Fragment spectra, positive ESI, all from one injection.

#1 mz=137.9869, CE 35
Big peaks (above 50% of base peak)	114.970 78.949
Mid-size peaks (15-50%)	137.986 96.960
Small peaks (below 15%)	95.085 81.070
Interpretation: No annotation. tR 0.8 min.

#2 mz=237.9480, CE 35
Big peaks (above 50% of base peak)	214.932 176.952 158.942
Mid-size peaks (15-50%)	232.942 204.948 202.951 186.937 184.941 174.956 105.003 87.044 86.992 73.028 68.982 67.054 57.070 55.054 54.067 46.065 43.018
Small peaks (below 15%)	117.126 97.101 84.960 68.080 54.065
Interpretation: Unassigned. tR 0.9 min.

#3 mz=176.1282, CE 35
Big peaks (above 50% of base peak)	60.080 [C3H10N+]
Mid-size peaks (15-50%)	176.128 [C8H18NO3+ (precursor)] 117.054 [C5H9O3+ (C3H9N lost)] 97.007 89.023 [C3H5O3+ (C5H13N lost)] 85.028 [C4H5O2+ (C4H13NO lost)] 78.997 71.049 [C4H7O+] 70.065 [C4H8N+] 61.028 [C2H5O2+] 55.934 43.018 [C2H3O+]
Small peaks (below 15%)	130.065 125.002 114.971 113.079 113.071 106.992 102.091 [C5H12NO+ (C3H6O2 lost)] 93.901 72.937 71.068 59.049 [C3H7O+] 57.033 [C3H5O+] 45.033 [C2H5O+] 43.054 [C3H7+] 41.038 [C3H5+]
Interpretation: Ion C8H18NO3+, likely [M+H]+ of C8H17NO3; structure open. tR 1.2 min.

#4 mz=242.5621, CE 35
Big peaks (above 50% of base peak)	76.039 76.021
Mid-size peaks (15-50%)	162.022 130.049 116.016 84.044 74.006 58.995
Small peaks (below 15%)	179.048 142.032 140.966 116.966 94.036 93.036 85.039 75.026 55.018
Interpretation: No annotation. tR 1.3 min.

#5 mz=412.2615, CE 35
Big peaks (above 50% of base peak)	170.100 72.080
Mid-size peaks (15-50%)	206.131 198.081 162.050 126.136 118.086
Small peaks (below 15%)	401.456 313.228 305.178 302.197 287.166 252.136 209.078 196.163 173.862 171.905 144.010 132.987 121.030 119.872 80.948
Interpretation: Small ions: 118.086 C5H12NO2+, 72.080 C4H10N+. tR 1.4 min.

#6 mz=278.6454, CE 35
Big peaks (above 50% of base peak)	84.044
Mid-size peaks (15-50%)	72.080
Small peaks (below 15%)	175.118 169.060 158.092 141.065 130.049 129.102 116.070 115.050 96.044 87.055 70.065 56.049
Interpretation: Small ions: 72.080 C4H10N+, 70.065 C4H8N+. tR 1.6 min.

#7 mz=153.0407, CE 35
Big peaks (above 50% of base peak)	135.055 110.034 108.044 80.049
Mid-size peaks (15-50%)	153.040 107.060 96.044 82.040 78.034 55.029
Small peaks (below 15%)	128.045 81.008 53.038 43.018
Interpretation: Ion C5H5N4O2+, likely [M+H]+ of C5H4N4O2; structure open. tR 1.6 min.

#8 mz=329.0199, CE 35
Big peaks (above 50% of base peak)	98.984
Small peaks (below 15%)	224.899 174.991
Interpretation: Unknown. tR 1.8 min.

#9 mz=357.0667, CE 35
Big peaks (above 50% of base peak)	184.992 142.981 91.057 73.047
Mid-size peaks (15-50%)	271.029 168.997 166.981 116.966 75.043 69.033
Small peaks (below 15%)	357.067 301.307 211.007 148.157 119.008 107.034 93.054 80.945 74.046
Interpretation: Losses from the precursor: C6H10O4 to 211.007. Small ions: 107.034 C3H7O4+, 93.054 C3H9O3+, 75.043 C3H7O2+, 69.033 C4H5O+. tR 2.0 min.

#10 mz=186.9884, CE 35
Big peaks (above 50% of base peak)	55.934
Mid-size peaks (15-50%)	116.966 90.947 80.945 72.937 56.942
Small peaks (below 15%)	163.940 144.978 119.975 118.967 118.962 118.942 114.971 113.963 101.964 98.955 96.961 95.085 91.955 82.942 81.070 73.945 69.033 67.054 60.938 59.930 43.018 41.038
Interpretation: Likely inorganic or metal-containing ion. The spectrum may be mixed. tR 2.0 min.

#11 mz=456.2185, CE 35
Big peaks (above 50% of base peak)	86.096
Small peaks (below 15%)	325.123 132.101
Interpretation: Candidate ion formulas, none certain: C17H34N3O11+ (score 0.85, explains 91%). Assuming C17H34N3O11+: main product ions: 325.123 C11H21N2O9+, 132.101 C6H14NO2+, 86.096 C5H12N+. tR 2.1 min.

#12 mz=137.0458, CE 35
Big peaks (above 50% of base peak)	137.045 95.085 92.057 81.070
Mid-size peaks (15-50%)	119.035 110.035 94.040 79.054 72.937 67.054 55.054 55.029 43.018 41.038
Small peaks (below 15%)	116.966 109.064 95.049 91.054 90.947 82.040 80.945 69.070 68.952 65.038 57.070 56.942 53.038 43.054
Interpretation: Likely Hypoxanthine, Oc1ncnc2nc[nH]c12 (C5H4N4O, [M+H]+). Some main peaks are unassigned, so the spectrum may be mixed. The spectrum may be mixed. tR 2.2 min.

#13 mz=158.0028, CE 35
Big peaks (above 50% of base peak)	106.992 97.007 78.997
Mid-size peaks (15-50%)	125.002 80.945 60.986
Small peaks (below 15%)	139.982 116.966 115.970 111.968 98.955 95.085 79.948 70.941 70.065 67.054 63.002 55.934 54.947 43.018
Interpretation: Small ions: 43.018 C2H3O+. tR 2.7 min.

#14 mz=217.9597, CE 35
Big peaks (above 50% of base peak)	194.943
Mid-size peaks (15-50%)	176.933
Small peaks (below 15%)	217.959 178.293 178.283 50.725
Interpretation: Probably not a sample metabolite as such: salt cluster ion, C4H7NO3NaK2+. tR 3.0 min.

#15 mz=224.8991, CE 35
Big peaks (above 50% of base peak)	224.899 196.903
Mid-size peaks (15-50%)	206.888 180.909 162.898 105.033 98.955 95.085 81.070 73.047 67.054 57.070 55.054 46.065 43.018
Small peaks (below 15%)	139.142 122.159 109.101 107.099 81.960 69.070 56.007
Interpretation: Losses from the precursor: H2O to 206.888, CO to 196.903, CO2 to 180.909. tR 3.6 min.

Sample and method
Species: Homo sapiens
MS platform: Thermo Orbitrap Fusion Lumos Tribrid
Study design: Bone marrow serum from leukemia patients 28 days after CD19 CAR T cell therapy was profiled by untargeted metabolomics. The design compares long-term with short-term responders to find immunometabolic determinants of lasting response.
Clinical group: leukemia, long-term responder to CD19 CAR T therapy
Time: day 28 after CAR T infusion
Material: bone marrow serum
Treatment: CD19 CAR T cell therapy
Method: reversed-phase positive
Study: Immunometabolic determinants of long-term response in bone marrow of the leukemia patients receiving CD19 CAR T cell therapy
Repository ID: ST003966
